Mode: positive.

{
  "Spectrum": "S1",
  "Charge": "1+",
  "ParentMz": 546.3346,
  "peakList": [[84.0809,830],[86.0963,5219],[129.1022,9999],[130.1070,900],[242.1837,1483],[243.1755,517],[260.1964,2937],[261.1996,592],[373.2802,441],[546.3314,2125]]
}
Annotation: By mass alone: 86.0963 C5H12N+, 84.0809 C5H10N+. Possible markers: 86.0963 (leucine or isoleucine immonium). Formula: undetermined. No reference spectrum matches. Eluted at 10.7 min.

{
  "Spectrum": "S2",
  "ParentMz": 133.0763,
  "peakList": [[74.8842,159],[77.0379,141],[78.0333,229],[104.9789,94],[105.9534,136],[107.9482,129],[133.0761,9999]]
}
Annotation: Best ion formula, uncertain: C8H9N2+. Eluted at 7.2 min.

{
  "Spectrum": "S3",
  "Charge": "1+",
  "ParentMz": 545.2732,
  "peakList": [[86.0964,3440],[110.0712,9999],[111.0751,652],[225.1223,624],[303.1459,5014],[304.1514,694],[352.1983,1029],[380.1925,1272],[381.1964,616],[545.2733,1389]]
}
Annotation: C26H37N6O7+; most likely C26H36N6O7 as [M+H]+. No structure assigned. Eluted at 9.8 min.

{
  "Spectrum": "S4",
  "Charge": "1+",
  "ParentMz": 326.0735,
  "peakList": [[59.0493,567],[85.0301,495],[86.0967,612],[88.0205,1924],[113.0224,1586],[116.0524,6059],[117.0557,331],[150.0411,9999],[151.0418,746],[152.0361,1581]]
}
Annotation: Precursor loses C6H8O6 to 150.0411. [M+H]+ of C11H19NO6S2, probably CCN(CC)C(=S)SC1OC(C(=O)O)C(O)C(O)C1O. Eluted at 9.0 min.
Chance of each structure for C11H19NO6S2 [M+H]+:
- CCN(CC)C(=S)SC1OC(C(=O)O)C(O)C(O)C1O (77%)
- none of these (23%)

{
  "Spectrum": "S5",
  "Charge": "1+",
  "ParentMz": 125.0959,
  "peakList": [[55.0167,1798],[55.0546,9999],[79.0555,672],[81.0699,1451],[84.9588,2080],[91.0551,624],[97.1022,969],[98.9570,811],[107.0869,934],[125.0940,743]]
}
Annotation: C8H13O+; most likely C8H12O as [M+H]+. No structure assigned. Eluted at 10.6 min.

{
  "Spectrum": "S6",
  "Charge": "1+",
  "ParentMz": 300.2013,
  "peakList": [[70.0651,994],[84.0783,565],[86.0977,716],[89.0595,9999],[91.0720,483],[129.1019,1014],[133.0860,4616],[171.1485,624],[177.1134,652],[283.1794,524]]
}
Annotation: Best ion formula, uncertain: C12H30NO7+. This ion alone may not settle the call. Eluted at 7.7 min.

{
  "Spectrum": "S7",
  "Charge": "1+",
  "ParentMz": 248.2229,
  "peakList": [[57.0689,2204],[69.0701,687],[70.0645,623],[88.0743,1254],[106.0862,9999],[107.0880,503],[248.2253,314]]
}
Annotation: C13H30NO3+; most likely C13H29NO3 as [M+H]+. No structure assigned. Eluted at 8.6 min.

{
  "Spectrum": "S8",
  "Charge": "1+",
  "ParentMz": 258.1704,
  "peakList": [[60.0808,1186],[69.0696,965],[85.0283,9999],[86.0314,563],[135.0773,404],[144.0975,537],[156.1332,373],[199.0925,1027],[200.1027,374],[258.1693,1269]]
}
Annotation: Best ion formula, uncertain: C13H24NO4+. The call may need more than this one scan. Eluted at 8.7 min.

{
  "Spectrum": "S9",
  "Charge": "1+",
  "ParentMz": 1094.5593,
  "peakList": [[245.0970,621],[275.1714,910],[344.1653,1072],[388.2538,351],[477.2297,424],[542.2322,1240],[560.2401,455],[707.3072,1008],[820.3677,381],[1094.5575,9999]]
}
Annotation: Formula: undetermined. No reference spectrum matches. Eluted at 11.2 min.

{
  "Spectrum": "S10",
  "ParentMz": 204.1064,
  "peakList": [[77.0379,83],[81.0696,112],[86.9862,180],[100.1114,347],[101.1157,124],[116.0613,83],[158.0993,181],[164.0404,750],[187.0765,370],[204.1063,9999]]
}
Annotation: Precursor loses CH2O2 to 158.0993. Best ion formula, uncertain: C9H18NO2S+. The call may need more than this one scan. Eluted at 9.9 min.

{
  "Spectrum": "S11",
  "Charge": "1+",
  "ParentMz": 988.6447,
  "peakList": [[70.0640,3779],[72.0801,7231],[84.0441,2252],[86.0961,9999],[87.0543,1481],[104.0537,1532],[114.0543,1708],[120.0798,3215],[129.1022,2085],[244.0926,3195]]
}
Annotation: By mass alone: 86.0961 C5H12N+, 72.0801 C4H10N+, 70.0640 C4H8N+. Possible markers: 86.0961 (leucine or isoleucine immonium), 70.0640 (proline immonium). Formula: undetermined. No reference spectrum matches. Eluted at 12.6 min.

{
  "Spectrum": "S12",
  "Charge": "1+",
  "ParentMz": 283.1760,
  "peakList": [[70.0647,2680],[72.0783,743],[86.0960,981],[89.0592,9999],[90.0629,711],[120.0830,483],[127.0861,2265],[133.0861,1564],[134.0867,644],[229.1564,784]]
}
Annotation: By mass alone: 89.0592 C4H9O2+, 86.0960 C5H12N+, 70.0647 C4H8N+. Possible markers: 89.0592 (polyethylene glycol unit), 70.0647 (proline immonium). Formula: undetermined. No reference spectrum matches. Eluted at 7.7 min.

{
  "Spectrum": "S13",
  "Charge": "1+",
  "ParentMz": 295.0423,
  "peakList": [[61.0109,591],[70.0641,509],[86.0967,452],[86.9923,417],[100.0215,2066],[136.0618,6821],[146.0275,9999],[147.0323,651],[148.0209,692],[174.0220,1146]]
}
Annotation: Best ion formula, uncertain: C9H15N2O5S2+. Eluted at 7.4 min.
Chance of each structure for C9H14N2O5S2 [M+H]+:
- CC1(C(=O)NC(CS)C(=O)O)NC(C(=O)O)CS1 (in silico) (7%)
- O=C(O)C(CS)NC(=O)C1CSCC(C(=O)O)N1 (in silico) (3%)
- none of these (90%)

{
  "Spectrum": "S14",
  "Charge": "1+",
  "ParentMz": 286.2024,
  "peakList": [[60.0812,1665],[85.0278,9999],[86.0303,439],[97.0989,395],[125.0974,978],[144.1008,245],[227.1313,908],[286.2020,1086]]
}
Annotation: Best ion formula, uncertain: C15H28NO4+. The call may need more than this one scan. Eluted at 11.0 min.

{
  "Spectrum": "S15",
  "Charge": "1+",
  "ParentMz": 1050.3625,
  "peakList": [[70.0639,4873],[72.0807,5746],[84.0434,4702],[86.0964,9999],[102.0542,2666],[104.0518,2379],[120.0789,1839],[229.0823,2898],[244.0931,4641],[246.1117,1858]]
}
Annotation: By mass alone: 102.0542 C4H8NO2+, 86.0964 C5H12N+, 72.0807 C4H10N+. Possible markers: 86.0964 (leucine or isoleucine immonium). Formula: undetermined. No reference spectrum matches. Eluted at 12.6 min.

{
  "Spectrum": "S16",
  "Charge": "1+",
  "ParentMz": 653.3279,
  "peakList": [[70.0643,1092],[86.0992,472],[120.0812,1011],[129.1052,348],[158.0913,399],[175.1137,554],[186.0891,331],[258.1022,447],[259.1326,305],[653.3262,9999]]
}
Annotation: By mass alone: 120.0812 C8H10N+, 70.0643 C4H8N+. Possible markers: 120.0812 (phenylalanine immonium), 70.0643 (proline immonium). Formula: undetermined. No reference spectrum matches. Eluted at 8.0 min.

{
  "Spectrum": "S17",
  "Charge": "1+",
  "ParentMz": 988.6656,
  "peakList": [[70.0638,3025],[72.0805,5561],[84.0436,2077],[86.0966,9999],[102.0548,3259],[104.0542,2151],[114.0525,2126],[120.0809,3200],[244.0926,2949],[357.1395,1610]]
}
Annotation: By mass alone: 102.0548 C4H8NO2+, 86.0966 C5H12N+, 72.0805 C4H10N+. Possible markers: 86.0966 (leucine or isoleucine immonium). Formula: undetermined. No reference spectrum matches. Eluted at 12.9 min.

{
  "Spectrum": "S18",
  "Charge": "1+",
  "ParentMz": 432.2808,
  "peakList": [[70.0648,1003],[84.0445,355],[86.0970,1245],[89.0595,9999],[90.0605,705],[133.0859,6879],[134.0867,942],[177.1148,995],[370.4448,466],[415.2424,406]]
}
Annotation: [M+NH4]+ of C18H38O10, probably Nonaethylene glycol, OCCOCCOCCOCCOCCOCCOCCOCCOCCO. Likely class: Organooxygen compounds. Eluted at 8.7 min.
Chance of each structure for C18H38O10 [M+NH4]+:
- Nonaethylene glycol, OCCOCCOCCOCCOCCOCCOCCOCCOCCO (82%)
- none of these (18%)

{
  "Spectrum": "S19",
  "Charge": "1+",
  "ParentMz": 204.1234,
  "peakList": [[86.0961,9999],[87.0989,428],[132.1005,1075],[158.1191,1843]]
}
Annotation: The ion is C9H18NO4+. This scan alone may not settle the call. Eluted at 9.4 min.

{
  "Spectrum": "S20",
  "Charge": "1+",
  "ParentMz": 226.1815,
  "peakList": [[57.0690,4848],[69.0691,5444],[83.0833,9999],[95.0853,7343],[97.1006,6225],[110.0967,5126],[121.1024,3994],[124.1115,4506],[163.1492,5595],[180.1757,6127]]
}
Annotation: Precursor loses CH2O2 to 180.1757. C13H24NO2+; most likely C13H23NO2 as [M+H]+. No structure assigned. Eluted at 13.1 min.

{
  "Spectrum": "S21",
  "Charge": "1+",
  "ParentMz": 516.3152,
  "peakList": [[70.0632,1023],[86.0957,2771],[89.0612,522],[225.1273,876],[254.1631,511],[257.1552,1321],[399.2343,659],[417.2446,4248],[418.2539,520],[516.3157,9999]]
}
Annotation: By mass alone: 86.0957 C5H12N+. Possible markers: 86.0957 (leucine or isoleucine immonium). Formula: undetermined. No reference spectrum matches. Eluted at 8.9 min.

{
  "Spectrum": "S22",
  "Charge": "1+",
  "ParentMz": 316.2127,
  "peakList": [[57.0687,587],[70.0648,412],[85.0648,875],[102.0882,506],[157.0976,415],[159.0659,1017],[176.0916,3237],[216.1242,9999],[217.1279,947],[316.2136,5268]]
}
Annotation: Tentatively COC(=O)CCC(=O)OCCN1C(C)(C)CC(O)CC1(C)C (C16H29NO5, [M+H]+). Eluted at 7.7 min.
Chance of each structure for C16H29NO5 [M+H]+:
- COC(=O)CCC(=O)OCCN1C(C)(C)CC(O)CC1(C)C (63%)
- C=C(CC(=O)OC)OOCCN1C(C)(C)CC(O)CC1(C)C (6%)
- COC(=O)CCC(=O)OCCN1C(C)(C)CCC(O)C1(C)C (3%)
- none of these (28%)

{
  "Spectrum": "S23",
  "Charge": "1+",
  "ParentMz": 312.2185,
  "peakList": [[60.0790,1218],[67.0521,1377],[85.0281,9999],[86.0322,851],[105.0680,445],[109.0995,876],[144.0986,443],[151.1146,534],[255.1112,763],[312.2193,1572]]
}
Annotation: The ion is C17H30NO4+. This scan alone may not settle the call. Eluted at 12.2 min.

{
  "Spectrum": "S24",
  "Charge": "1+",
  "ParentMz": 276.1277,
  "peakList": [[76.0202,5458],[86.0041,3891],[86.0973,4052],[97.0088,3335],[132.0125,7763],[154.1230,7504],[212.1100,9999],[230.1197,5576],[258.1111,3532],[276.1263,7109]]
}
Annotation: Precursor loses CH2O2 + H2O to 212.1100. Tentatively 2-(7-carboxyheptyl)-1,3-thiazolidine-4-carboxylic acid, O=C(O)CCCCCCCC1NC(C(=O)O)CS1 (C12H21NO4S, [M+H]+). Eluted at 9.3 min.
Chance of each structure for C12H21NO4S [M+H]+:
- 2-(7-carboxyheptyl)-1,3-thiazolidine-4-carboxylic acid, O=C(O)CCCCCCCC1NC(C(=O)O)CS1 (64%)
- none of these (36%)

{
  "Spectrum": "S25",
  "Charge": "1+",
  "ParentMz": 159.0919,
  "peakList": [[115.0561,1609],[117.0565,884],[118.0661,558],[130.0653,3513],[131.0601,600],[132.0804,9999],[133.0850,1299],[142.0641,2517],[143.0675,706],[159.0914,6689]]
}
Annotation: Precursor loses NH3 to 142.0641, HCN to 132.0804. C10H11N2+; most likely C10H10N2 as [M+H]+. No structure assigned. Eluted at 7.2 min.
Chance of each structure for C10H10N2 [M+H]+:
- 1,2,3,4-tetrahydropyrrolo[2,3-b]indole, c1ccc2c3c([nH]c2c1)NCC3 (15%)
- none of these (85%)

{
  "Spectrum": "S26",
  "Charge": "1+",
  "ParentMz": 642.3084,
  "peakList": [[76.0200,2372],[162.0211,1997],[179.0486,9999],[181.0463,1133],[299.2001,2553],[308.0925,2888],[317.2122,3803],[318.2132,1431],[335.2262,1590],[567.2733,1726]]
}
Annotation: Precursor loses C2H5NO2 to 567.2733. C30H48N3O10S+; most likely C30H47N3O10S as [M+H]+. No structure assigned. Eluted at 12.1 min.
Chance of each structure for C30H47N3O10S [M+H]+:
- prostaglandin A2-S-(R)-glutathione, CCCCCC(O)C=CC1C(SCC(NC(=O)CCC(N)C(=O)O)C(=O)NCC(=O)O)CC(=O)C1CC=CCCCC(=O)O (14%)
- prostaglandin J2-S-(S)-glutathione, CCCCCC(O)C=CC1C(=O)CC(SCC(NC(=O)CCC(N)C(=O)O)C(=O)NCC(=O)O)C1CC=CCCCC(=O)O (10%)
- CCCCCC(=O)CC(SCC(NC(=O)CCC(N)C(=O)O)C(=O)NCC(=O)O)C1C(=O)CCC1CC=CCCCC(=O)O (in silico) (3%)
- none of these (73%)

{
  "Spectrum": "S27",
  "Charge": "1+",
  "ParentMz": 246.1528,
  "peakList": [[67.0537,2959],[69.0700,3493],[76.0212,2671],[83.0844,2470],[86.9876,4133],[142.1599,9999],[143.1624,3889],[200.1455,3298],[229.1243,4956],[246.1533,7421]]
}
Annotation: Precursor loses NH3 to 229.1243, CH2O2 to 200.1455. Tentatively 2-octyl-1,3-thiazolidine-4-carboxylic acid, CCCCCCCCC1NC(C(=O)O)CS1 (C12H23NO2S, [M+H]+). Likely class: Carboxylic acids and derivatives. Eluted at 13.3 min.
Chance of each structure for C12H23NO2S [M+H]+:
- 2-octyl-1,3-thiazolidine-4-carboxylic acid, CCCCCCCCC1NC(C(=O)O)CS1 (56%)
- CCCCCC=CCCNC(CS)C(=O)O (in silico) (3%)
- none of these (41%)

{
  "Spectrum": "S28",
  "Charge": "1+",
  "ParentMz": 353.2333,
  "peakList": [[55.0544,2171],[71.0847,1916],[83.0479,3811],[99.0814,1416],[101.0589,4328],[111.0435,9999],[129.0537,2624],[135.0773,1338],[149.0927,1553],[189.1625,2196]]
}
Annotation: C20H33O5+; most likely C20H32O5 as [M+H]+. No structure assigned. Eluted at 11.8 min.
Chance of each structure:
- PGI2, CCCCCC(O)C=CC1C(O)CC2OC(=CCCCC(=O)O)CC21 as [M+H]+ (30%)
- 6,15-diketo-13,14-dihydroprostaglandinf1alpha, CCCCCC(=O)CCC1C(O)CC(O)C1CC(=O)CCCCC(=O)O as [M+H-H2O]+ (15%)
- none of these (55%)

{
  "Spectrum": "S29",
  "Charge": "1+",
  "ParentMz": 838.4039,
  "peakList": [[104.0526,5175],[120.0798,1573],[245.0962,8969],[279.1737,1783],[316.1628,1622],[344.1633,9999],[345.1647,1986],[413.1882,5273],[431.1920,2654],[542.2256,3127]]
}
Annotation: Best ion formula, uncertain: C38H60N7O12S+. Eluted at 12.4 min.

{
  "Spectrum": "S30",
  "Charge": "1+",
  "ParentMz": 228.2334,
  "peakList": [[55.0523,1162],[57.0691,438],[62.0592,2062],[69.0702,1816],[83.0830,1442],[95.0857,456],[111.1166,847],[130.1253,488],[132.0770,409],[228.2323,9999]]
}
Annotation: C14H30NO+; most likely C14H29NO as [M+H]+. No structure assigned. This scan alone may not settle the call. Eluted at 10.2 min.
Chance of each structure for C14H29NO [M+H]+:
- 2-(cyclododecylamino)ethanol, OCCNC1CCCCCCCCCCC1 (38%)
- 2-(dodec-1-enylamino)ethanol, CCCCCCCCCCC=CNCCO (7%)
- none of these (55%)

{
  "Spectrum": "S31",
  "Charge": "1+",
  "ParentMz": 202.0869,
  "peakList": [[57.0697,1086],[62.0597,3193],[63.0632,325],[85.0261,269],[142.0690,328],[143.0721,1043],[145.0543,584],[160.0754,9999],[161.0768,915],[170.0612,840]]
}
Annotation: Precursor loses C2H2O to 160.0754. Best ion formula, uncertain: C12H12NO2+. Eluted at 8.9 min.
Chance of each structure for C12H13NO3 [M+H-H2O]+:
- methyl 3-hydroxy-3-(1H-indol-3-yl)propanoate, COC(=O)CC(O)c1c[nH]c2ccccc12 (19%)
- none of these (81%)

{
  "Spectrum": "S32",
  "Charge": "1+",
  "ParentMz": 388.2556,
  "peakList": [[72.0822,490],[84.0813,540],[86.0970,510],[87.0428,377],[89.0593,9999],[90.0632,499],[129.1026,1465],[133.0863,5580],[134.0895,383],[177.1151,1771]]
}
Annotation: [M+NH4]+ of C16H34O9, probably Octaethylene glycol, OCCOCCOCCOCCOCCOCCOCCOCCO. Likely class: Organooxygen compounds. This scan alone may not settle the call. Eluted at 8.4 min.
Chance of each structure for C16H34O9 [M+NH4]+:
- Octaethylene glycol, OCCOCCOCCOCCOCCOCCOCCOCCO (82%)
- none of these (18%)

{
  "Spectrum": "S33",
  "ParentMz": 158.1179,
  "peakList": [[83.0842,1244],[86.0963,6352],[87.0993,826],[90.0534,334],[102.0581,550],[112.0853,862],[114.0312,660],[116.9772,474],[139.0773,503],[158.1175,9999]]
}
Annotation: Precursor loses C2H5NO2 to 83.0842. C8H16NO2+; most likely C8H15NO2 as [M+H]+. No structure assigned. This scan alone may not settle the call. Eluted at 9.5 min.

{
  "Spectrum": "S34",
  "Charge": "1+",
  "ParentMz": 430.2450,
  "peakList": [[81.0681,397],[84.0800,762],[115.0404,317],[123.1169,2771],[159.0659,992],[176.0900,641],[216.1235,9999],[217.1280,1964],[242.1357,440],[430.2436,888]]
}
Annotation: [M+H]+ of C21H35NO8, probably COC(=O)CCC(=O)OCCN1C(C)(C)CC(OC(=O)CCC(=O)OC)CC1(C)C. Eluted at 10.0 min.
Chance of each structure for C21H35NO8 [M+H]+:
- COC(=O)CCC(=O)OCCN1C(C)(C)CC(OC(=O)CCC(=O)OC)CC1(C)C (77%)
- none of these (23%)

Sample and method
MS platform: 6545 Q-TOF LC/MS
Preparation in this study: 5 million A549 cells extracted with cold methanol/water, lyophilized, redissolved in acetonitrile/water; Agilent 1290 UHPLC with Poroshell 120 SB-C18 column, Agilent 6545 Q-TOF.
Sample metadata: run type: pooled QC
Study: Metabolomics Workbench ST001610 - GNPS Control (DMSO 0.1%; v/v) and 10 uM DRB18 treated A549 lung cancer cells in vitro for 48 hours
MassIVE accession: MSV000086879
